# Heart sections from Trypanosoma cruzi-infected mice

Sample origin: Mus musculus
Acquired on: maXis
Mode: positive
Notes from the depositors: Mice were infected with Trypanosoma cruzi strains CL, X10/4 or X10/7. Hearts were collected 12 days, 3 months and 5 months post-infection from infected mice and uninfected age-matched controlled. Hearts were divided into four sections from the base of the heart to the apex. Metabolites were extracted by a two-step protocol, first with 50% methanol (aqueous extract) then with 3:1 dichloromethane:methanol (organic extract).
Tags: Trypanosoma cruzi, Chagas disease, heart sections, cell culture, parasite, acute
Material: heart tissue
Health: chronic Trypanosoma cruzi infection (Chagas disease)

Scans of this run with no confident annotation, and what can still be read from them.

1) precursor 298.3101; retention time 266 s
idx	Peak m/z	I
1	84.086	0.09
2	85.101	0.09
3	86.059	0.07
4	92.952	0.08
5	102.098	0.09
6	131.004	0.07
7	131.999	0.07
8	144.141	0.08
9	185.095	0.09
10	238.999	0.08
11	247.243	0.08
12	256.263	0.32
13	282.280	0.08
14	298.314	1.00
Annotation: Tentative composition C19H40NO+. This scan alone may not settle the call.

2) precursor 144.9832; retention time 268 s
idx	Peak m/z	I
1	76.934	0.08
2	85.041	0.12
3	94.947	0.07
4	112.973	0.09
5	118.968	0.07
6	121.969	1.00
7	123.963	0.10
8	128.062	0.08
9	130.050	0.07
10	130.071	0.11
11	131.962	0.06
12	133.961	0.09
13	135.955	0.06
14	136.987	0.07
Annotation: Tentative composition C5H2N2NaS+. Some main peaks are unassigned, so the spectrum may be mixed.

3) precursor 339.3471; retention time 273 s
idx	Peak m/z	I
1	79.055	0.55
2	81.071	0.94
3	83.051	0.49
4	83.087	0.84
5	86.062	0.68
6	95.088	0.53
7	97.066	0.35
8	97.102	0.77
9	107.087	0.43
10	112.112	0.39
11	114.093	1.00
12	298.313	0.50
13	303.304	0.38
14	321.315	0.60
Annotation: Tentatively the lipid FA 22:1 amide (C22H43NO, [M+H]+). What was isolated is the M+1 isotope of that ion.

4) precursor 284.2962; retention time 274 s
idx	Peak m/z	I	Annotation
1	79.056	0.03	C6H7+
2	81.037	0.03
3	83.087	0.08	C6H11+
4	84.082	0.31	C5H10N+
5	85.101	0.02	C6H13+
6	89.061	0.02
7	95.087	0.08	C7H11+
8	98.096	0.05	C6H12N+
9	109.094	0.02
10	172.119	0.02
11	227.193	0.02
12	266.290	0.08
13	267.294	0.03
14	284.297	1.00	C18H38NO+ precursor
Annotation: Likely formula C18H37NO ([M+H]+, ion C18H38NO+).

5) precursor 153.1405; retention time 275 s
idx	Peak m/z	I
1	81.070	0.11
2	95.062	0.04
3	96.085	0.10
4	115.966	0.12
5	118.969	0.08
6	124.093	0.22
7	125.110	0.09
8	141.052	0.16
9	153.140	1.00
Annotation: Tentative composition C9H17N2+.

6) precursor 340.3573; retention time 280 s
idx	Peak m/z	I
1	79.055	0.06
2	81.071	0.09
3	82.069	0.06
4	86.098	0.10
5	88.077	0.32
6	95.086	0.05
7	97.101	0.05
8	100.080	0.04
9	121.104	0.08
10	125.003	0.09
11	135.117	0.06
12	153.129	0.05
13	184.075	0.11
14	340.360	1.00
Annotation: Low-mass fragments fit 121.104 C9H13+, 97.101 C7H13+, 88.077 C4H10NO+, 86.098 C5H12N+.

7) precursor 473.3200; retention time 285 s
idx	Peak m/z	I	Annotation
1	91.056	0.11	C7H7+
2	93.076	0.04
3	104.111	0.06
4	105.047	0.12
5	147.115	0.14
6	173.038	0.34	C7H10O3P+
7	249.068	1.00	C13H14O3P+
8	250.071	0.16
9	305.131	0.43	C17H22O3P+
10	306.135	0.11
11	361.195	0.52	C21H30O3P+
12	362.199	0.08
13	417.262	0.17	C25H38O3P+ (C4H8 lost)
14	471.329	0.07
Annotation: Likely formula C29H45O3P ([M+H]+, ion C29H46O3P+). Likely class: Benzene and substituted derivatives.
Possible structures for C29H45O3P [M+H]+ (probability): CC(C)(C)c1ccc(OP(C)(=O)Oc2ccc(C(C)(C)C)cc2C(C)(C)C)c(C(C)(C)C)c1: 25%; bis(2,4-ditert-butylphenyl) methyl phosphite, COP(Oc1ccc(C(C)(C)C)cc1C(C)(C)C)Oc1ccc(C(C)(C)C)cc1C(C)(C)C: 14%; Cc1cc(C(C)(C)C)c(OP(O)Oc2ccc(C(C)(C)C)cc2C(C)(C)C)c(C(C)(C)C)c1: 11%; none of these: 50%

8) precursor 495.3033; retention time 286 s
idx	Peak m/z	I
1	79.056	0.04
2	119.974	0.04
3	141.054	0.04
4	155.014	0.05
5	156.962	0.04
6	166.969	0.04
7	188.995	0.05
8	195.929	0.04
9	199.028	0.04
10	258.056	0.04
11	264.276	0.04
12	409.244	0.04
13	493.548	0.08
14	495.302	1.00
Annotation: Composition C29H45NaO3P+; not identified further. This ion alone may not settle the call.
